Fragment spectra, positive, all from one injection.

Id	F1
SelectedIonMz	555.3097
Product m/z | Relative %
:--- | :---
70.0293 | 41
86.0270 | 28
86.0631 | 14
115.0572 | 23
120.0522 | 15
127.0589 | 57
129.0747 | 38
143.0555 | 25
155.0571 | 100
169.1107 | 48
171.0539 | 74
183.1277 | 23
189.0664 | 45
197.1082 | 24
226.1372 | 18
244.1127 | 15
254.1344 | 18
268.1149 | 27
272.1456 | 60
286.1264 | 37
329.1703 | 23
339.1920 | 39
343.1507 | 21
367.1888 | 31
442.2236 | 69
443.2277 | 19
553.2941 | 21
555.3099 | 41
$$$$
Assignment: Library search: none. No formula scored well. Fragments with one fitting formula: 70.0293 C3H4NO+. Retention time: 2.5 min.

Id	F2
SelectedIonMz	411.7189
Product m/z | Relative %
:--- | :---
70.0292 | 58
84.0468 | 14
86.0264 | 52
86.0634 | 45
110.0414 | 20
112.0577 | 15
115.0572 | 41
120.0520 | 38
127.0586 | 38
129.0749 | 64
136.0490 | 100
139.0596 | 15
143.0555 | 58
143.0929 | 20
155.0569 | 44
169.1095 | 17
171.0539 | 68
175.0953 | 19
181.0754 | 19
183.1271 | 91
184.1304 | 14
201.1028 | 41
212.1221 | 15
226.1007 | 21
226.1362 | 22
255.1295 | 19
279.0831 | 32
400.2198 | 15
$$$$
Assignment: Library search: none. No formula scored well. Fragments with one fitting formula: 143.0929 C5H11N4O+, 70.0292 C3H4NO+. Retention time: 2.3 min.

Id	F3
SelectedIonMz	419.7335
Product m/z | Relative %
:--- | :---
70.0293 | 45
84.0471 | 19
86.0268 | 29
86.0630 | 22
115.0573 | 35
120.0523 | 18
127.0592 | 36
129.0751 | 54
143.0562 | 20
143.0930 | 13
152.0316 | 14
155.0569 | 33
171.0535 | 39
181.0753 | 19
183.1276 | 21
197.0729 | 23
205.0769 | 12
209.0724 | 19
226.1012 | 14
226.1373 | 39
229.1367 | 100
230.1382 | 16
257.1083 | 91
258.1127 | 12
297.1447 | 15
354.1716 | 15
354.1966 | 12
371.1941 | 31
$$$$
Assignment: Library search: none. No formula scored well. Fragments with one fitting formula: 143.0930 C5H11N4O+, 70.0293 C3H4NO+. Retention time: 2.4 min.

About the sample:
Source given for the study: Skin microbe isolates
Acquired on: impact HD
Study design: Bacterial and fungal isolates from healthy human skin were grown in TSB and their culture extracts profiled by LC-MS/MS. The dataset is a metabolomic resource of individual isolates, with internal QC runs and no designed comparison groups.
Run details: medium: TSB; extract: SPE HLB, 100% MeOH elution; material: culture extract of skin isolate; setting: human skin isolate
Data set: Human Skin Microbiome Isolates
Keywords: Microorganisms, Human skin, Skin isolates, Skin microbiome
